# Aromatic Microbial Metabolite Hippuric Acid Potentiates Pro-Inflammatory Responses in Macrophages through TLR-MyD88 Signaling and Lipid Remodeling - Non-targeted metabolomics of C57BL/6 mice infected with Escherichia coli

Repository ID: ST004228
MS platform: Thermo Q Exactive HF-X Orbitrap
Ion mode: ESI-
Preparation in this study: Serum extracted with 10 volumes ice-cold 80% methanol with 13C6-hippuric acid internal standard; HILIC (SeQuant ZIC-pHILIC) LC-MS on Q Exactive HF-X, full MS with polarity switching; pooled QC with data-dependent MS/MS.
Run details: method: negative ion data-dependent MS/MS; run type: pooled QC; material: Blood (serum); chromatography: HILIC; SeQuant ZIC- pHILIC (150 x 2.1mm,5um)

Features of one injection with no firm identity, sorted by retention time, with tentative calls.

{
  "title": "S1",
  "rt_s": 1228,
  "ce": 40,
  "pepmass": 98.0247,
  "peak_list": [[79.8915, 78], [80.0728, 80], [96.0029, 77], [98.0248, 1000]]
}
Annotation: Tentative composition C4H4NO2-.

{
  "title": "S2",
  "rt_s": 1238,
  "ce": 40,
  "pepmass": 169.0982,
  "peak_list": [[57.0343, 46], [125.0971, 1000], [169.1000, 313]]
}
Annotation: Tentative composition C8H13N2O2-. The spectrum may be mixed.

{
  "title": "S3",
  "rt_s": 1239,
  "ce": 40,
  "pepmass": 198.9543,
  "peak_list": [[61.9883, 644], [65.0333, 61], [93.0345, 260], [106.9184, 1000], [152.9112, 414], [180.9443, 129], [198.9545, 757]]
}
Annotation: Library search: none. No formula scored well. Precursor loses C2H6O to 152.9112. The spectrum may be mixed.
